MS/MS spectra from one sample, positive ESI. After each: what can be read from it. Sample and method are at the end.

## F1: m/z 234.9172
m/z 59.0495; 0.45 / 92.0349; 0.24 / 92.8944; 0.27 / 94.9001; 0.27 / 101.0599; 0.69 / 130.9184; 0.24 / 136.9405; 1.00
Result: Mass differences fit H3PO4 to 136.9405. The spectrum may be mixed. It comes off at 0.5 min. Collision energy 35.

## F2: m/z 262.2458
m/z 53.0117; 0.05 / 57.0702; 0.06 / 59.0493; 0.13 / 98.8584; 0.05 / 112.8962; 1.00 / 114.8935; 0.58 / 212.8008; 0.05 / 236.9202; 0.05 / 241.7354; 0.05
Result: Ion formula C15H33O3+; adduct and structure open. What was isolated is the M+1 isotope of that ion. The spectrum may be mixed. It comes off at 0.5 min. Collision energy 35.

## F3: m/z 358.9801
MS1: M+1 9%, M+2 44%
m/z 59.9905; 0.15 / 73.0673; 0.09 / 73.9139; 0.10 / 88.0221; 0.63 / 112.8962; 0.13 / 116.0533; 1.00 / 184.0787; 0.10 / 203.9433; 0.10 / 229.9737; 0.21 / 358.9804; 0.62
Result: Probably not a sample metabolite as such: aluminium adduct ion, AlC15H8O7S+. (p = 0.62). It comes off at 0.5 min. Collision energy 35.

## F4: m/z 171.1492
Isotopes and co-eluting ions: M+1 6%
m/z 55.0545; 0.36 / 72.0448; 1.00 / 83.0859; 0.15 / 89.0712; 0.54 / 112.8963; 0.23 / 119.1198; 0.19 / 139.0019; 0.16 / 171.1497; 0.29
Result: [M+H]+ of C9H18N2O; best candidate, uncertain: 3-Cyclohexyl-1,1-dimethylurea, CN(C)C(=O)NC1CCCCC1. (p = 0.59). It comes off at 0.5 min. Collision energy 35.
Annotated peaks: 171.1497 = precursor; 89.0712 = C3H9N2O+; 83.0859 = C6H11+; 72.0448 = C3H6NO+; 55.0545 = C4H7+
Possible structures for C9H18N2O [M+H]+ (probability): 3-Cyclohexyl-1,1-dimethylurea, CN(C)C(=O)NC1CCCCC1 (59%); N,N,4,4,6-pentamethyl-5,6-dihydro-1,3-oxazin-2-amine, CC1CC(C)(C)N=C(N(C)C)O1 (5%); not listed (36%)

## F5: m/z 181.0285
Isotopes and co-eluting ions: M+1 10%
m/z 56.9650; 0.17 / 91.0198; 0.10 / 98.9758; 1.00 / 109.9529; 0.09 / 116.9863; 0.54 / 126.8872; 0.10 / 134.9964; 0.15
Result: Likely inorganic or metal-containing ion. (p = 0.80). It comes off at 0.5 min. Collision energy 35.

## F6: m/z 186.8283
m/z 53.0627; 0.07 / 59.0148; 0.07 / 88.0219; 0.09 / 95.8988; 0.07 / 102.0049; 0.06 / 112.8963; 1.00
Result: Likely inorganic or metal-containing ion. (p = 0.80). It comes off at 0.5 min. Collision energy 35.

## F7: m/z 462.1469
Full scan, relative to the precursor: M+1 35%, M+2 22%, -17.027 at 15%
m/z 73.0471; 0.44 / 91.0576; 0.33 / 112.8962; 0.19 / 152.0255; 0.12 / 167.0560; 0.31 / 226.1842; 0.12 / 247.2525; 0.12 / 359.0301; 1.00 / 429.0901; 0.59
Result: Likely siloxane background ion. (p = 0.95). It comes off at 0.5 min. Collision energy 35.

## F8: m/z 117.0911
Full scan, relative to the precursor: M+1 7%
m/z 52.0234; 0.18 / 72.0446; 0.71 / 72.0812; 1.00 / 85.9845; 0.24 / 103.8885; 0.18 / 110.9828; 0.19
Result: Best ion formula, uncertain: C6H13O2+. May be an in-source fragment. Some main peaks are unassigned, so the spectrum may be mixed. It comes off at 0.5 min. Collision energy 35.

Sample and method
Organism or sample type: Vibrio cholerae
Mass spectrometer: Thermo Fusion Orbitrap
This injection: material: bacterial cells; strain: N16961 background; method: hilic pos; factor: mutanat; sample source: Bacterial origin
Title: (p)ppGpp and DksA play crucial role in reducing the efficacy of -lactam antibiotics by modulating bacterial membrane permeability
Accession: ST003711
